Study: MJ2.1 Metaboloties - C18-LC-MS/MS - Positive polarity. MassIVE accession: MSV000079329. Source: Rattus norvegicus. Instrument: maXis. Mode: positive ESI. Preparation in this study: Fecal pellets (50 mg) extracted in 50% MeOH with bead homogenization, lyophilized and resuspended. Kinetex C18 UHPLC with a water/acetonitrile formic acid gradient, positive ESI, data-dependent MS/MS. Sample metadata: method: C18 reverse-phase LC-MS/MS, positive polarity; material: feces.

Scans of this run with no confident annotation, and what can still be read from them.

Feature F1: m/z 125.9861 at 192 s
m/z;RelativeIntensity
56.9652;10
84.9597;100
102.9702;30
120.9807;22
Probably not a sample metabolite as such: calcium adduct ion, CaC3H4NO2+.

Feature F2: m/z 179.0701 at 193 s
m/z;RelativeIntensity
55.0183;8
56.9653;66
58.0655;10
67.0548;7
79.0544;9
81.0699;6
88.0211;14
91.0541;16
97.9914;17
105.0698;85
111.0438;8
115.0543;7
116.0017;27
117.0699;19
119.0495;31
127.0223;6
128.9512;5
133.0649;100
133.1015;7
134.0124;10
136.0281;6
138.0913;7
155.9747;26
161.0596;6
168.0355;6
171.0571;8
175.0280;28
Likely formula C10H10O3 ([M+H]+, ion C10H11O3+).
Peak assignments: 55.0183 C3H3O+ | 67.0548 C5H7+ | 79.0544 C6H7+ | 81.0699 C6H9+ (loss of C4H2O3) | 91.0541 C7H7+ (loss of C3H4O3) | 105.0698 C8H9+ (loss of C2H2O3) | 111.0438 C6H7O2+ (loss of C4H4O) | 115.0543 C9H7+ (loss of CH2O2 + H2O) | 117.0699 C9H9+ (loss of CH2O3) | 119.0495 C8H7O+ (loss of C2H4O2) | 133.0649 C9H9O+ (loss of CH2O2) | 161.0596 C10H9O2+ (loss of H2O)

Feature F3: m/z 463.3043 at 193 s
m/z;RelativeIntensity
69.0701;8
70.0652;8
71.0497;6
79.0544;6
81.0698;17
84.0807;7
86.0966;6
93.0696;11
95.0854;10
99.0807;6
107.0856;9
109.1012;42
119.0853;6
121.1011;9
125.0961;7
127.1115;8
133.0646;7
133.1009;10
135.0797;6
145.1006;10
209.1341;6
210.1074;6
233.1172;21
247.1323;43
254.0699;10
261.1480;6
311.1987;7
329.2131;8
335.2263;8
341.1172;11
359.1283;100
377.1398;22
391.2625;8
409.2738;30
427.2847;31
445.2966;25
Best ion formula, uncertain: C27H43O6+.
Possible structures for C27H42O6 [M+H]+ (probability): shidasterone, CC1(C)CCC(C(C)(O)C2CCC3(O)C4=CC(=O)C5CC(O)C(O)CC5(C)C4CCC23C)O1 (0.11) | CC(C)(O)CCC(O)C(C)(O)C1CCC2C3=CC(=O)C4CC(O)C(O)CC4(C)C3=CCC21C (0.06) | 3-dehydroecdysone, CC(C(O)CCC(C)(C)O)C1CCC2(O)C3=CC(=O)C4CC(=O)C(O)CC4(C)C3CCC12C (0.05) | C=C(C)CCC(O)C(C)(O)C1CCC2(O)C3=CC(=O)C4CC(O)C(O)CC4(C)C3CCC12C (0.04) | other (0.74)
Peak assignments: 69.0701 C5H9+ | 71.0497 C4H7O+ | 79.0544 C6H7+ | 81.0698 C6H9+ | 93.0696 C7H9+ | 95.0854 C7H11+ | 99.0807 C6H11O+ | 107.0856 C8H11+ | 109.1012 C8H13+ | 119.0853 C9H11+ | 121.1011 C9H13+ | 125.0961 C8H13O+ | 127.1115 C8H15O+ | 133.0646 C9H9O+ | 133.1009 C10H13+ | 135.0797 C9H11O+ | 145.1006 C11H13+ | 233.1172 C14H17O3+ | 247.1323 C15H19O3+ | 261.1480 C16H21O3+ | 391.2625 C27H35O2+ (loss of H8O4) | 409.2738 C27H37O3+ (loss of 3 H2O) | 427.2847 C27H39O4+ (loss of 2 H2O) | 445.2966 C27H41O5+ (loss of H2O)

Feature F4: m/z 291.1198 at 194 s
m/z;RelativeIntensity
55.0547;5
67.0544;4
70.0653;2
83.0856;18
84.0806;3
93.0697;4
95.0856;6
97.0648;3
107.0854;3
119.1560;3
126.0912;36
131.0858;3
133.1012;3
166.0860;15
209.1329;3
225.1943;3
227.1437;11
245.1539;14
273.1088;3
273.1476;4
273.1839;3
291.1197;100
Best ion formula, uncertain: C14H20NaO5+. A better scan would help confirm this.

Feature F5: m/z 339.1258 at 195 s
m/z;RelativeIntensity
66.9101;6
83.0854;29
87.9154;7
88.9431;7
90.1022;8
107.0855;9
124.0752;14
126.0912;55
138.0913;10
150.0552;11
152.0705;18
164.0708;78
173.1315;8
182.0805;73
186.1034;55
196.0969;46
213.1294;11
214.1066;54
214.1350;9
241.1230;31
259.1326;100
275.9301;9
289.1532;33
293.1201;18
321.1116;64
Precursor loses CH2O2 to 293.1201. Low-mass fragments fit 152.0705 C8H10NO2+, 138.0913 C8H12NO+, 126.0912 C7H12NO+, 107.0855 C8H11+, 90.1022 C3H12N3+, 83.0854 C6H11+.

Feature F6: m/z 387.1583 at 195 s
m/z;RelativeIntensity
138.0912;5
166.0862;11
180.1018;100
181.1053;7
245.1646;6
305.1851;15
Candidate ion formulas, none certain: C17H27N2O6S+ 0.64. Top candidate: [M+H]+ of C17H26N2O6S. Assuming C17H27N2O6S+: assigned ions: 305.1851 C17H25N2O3+, 245.1646 C15H21N2O+, 180.1018 C10H14NO2+, 166.0862 C9H12NO2+, 138.0912 C8H12NO+.

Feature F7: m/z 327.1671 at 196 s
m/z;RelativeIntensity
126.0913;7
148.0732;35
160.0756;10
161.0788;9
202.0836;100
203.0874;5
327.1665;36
Best ion formula, uncertain: C17H24N2NaO3+.
Peak assignments: 126.0913 C7H12NO+ | 148.0732 C7H11NNaO+ | 160.0756 C10H10NO+ | 202.0836 C10H13NNaO2+ | 327.1665 C17H24N2NaO3+ precursor

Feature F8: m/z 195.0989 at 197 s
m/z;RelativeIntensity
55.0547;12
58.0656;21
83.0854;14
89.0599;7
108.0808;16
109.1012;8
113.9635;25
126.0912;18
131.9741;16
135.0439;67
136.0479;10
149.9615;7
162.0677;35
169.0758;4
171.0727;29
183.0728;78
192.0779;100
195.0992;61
Low-mass fragments fit 126.0912 C7H12NO+, 109.1012 C8H13+, 89.0599 C4H9O2+, 83.0854 C6H11+, 58.0656 C3H8N+, 55.0547 C4H7+.

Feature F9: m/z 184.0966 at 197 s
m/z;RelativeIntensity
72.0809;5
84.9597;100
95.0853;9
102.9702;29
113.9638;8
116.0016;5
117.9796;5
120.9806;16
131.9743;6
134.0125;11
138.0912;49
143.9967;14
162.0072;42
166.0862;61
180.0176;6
Best ion formula, uncertain: C9H14NO3+. The call may need more than this one scan. Some main peaks are unassigned, so the spectrum may be mixed.

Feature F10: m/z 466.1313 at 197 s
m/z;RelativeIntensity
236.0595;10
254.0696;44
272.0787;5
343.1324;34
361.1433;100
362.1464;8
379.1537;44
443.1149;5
Candidate ion formulas, none certain: C17H28N3O8S2+ 0.12.

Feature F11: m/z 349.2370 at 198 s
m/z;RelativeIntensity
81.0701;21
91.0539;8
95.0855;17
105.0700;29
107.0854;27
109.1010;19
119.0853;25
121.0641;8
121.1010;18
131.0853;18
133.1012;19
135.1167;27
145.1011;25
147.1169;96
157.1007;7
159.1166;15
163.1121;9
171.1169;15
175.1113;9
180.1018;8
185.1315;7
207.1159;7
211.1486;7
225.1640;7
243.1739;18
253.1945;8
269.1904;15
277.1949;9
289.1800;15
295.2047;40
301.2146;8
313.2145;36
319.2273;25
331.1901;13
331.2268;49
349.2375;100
Tentatively Alfadolone, CC12CC(=O)C3C(CCC4CC(O)CCC43C)C1CCC2C(=O)CO or a related isomer (C21H32O4, [M+H]+).
Possible structures for C21H32O4 [M+H]+ (probability): Alfadolone, CC12CC(=O)C3C(CCC4CC(O)CCC43C)C1CCC2C(=O)CO (0.46) | CC(=O)C1(O)CCC2C3CCC4CC(O)CCC4(C)C3C(=O)CC21C (0.20) | CC(=O)C1CCC2C3CCC4CC(O)C(O)CC4(C)C3C(=O)CC12C (0.07) | other (0.27)
Peak assignments: 81.0701 C6H9+ | 91.0539 C7H7+ | 95.0855 C7H11+ | 105.0700 C8H9+ | 107.0854 C8H11+ | 109.1010 C8H13+ | 119.0853 C9H11+ | 121.0641 C8H9O+ | 121.1010 C9H13+ | 131.0853 C10H11+ | 133.1012 C10H13+ | 135.1167 C10H15+ | 145.1011 C11H13+ | 147.1169 C11H15+ | 157.1007 C12H13+ | 159.1166 C12H15+ | 163.1121 C11H15O+ | 171.1169 C13H15+ | 175.1113 C12H15O+ | 185.1315 C14H17+ | 243.1739 C17H23O+ | 253.1945 C19H25+ (loss of C2H8O4) | 269.1904 C19H25O+ (loss of C2H8O3) | 277.1949 C21H25+ (loss of H8O4) | 289.1800 C18H25O3+ (loss of C3H8O) | 295.2047 C21H27O+ (loss of 3 H2O) | 319.2273 C20H31O3+ (loss of CH2O) | 331.2268 C21H31O3+ (loss of H2O) | 349.2375 C21H33O4+ precursor

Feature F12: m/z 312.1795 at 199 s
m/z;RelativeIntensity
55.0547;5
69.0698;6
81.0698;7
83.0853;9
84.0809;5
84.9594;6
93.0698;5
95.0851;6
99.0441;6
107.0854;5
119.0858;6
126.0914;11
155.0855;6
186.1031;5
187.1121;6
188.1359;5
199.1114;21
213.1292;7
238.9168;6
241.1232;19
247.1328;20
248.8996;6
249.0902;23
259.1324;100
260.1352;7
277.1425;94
Best ion formula, uncertain: C16H26NO5+.
Peak assignments: 55.0547 C4H7+ | 69.0698 C5H9+ | 81.0698 C6H9+ | 83.0853 C6H11+ | 93.0698 C7H9+ | 95.0851 C7H11+ | 99.0441 C5H7O2+ | 107.0854 C8H11+ | 119.0858 C9H11+ | 155.0855 C12H11+ | 187.1121 C13H15O+ | 199.1114 C14H15O+ | 241.1232 C16H17O2+ (loss of H9NO3) | 247.1328 C15H19O3+ (loss of CH7NO2) | 259.1324 C16H19O3+ (loss of 2 H2O + NH3) | 277.1425 C16H21O4+ (loss of H2O + NH3)

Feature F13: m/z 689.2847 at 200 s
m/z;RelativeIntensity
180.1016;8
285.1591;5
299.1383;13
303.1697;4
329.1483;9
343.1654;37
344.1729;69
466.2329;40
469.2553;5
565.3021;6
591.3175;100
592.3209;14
Candidate ion formulas, none certain: C33H45N4O10S+ 0.09.

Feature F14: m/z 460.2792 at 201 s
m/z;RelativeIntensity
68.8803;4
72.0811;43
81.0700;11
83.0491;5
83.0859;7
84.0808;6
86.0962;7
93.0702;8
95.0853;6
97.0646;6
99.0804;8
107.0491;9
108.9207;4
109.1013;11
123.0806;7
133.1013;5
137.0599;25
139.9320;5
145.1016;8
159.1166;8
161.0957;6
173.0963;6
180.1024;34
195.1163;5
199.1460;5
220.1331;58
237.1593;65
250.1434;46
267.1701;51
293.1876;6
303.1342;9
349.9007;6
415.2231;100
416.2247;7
Candidate ion formulas, none certain: C25H38N3O5+ 0.08. Low-mass fragments fit 159.1166 C12H15+, 145.1016 C11H13+, 137.0599 C8H9O2+, 123.0806 C8H11O+, 109.1013 C8H13+, 107.0491 C7H7O+, 99.0804 C6H11O+, 97.0646 C6H9O+, 95.0853 C7H11+, 93.0702 C7H9+, 86.0962 C5H12N+, 84.0808 C5H10N+, 83.0859 C6H11+, 81.0700 C6H9+, 72.0811 C4H10N+.

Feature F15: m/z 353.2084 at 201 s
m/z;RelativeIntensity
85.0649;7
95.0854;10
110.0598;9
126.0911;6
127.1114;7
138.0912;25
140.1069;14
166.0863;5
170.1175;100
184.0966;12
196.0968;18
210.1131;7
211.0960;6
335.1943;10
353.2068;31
Best ion formula, uncertain: C18H29N2O5+. A better scan would help confirm this.
Peak assignments: 85.0649 C5H9O+ | 95.0854 C7H11+ | 110.0598 C6H8NO+ | 126.0911 C7H12NO+ | 127.1114 C8H15O+ | 138.0912 C8H12NO+ | 140.1069 C8H14NO+ | 166.0863 C9H12NO2+ | 170.1175 C9H16NO2+ | 184.0966 C9H14NO3+ | 196.0968 C10H14NO3+ | 210.1131 C11H16NO3+ | 211.0960 C11H15O4+ | 353.2068 C18H29N2O5+ precursor

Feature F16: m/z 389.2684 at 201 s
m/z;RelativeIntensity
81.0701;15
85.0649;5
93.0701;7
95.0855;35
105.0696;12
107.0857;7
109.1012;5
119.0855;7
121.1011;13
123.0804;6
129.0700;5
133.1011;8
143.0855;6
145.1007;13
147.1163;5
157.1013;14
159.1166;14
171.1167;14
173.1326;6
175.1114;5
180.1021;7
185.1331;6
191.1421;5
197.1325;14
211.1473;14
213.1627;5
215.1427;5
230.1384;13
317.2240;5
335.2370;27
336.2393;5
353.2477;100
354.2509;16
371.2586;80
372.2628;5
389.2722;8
Likely CC(CCC(=O)O)C1CCC2C3C(O)C(O)C4CC(O)CCC4(C)C3CC(O)C12C or a close isomer (C24H40O6, [M+H-2H2O]+).
Possible structures (probability): 3beta,7alpha,12alpha-Trihydroxychol-5-en-24-oic Acid, CC(CCC(=O)O)C1CCC2C3C(O)C=C4CC(O)CCC4(C)C3CC(O)C12C as [M+H-H2O]+ (0.11) | CC(CCC(=O)O)C1CCC2C3C(O)C(O)C4CC(O)CCC4(C)C3CC(O)C12C as [M+H-2H2O]+ (0.05) | CC(CCC(=O)O)C1CCC2C3C(=O)C(O)C4CC(O)CCC4(C)C3CCC12C as [M+H-H2O]+ (0.04) | other (0.80)
Peak assignments: 81.0701 C6H9+ | 85.0649 C5H9O+ | 93.0701 C7H9+ | 95.0855 C7H11+ | 105.0696 C8H9+ | 107.0857 C8H11+ | 109.1012 C8H13+ | 119.0855 C9H11+ | 121.1011 C9H13+ | 123.0804 C8H11O+ | 129.0700 C10H9+ | 133.1011 C10H13+ | 143.0855 C11H11+ | 145.1007 C11H13+ | 147.1163 C11H15+ | 157.1013 C12H13+ | 159.1166 C12H15+ | 171.1167 C13H15+ | 173.1326 C13H17+ | 175.1114 C12H15O+ | 185.1331 C14H17+ | 191.1421 C13H19O+ | 197.1325 C15H17+ | 211.1473 C16H19+ | 215.1427 C15H19O+ | 335.2370 C24H31O+ (loss of 3 H2O) | 353.2477 C24H33O2+ (loss of 2 H2O) | 371.2586 C24H35O3+ (loss of H2O) | 389.2722 C24H37O4+ precursor
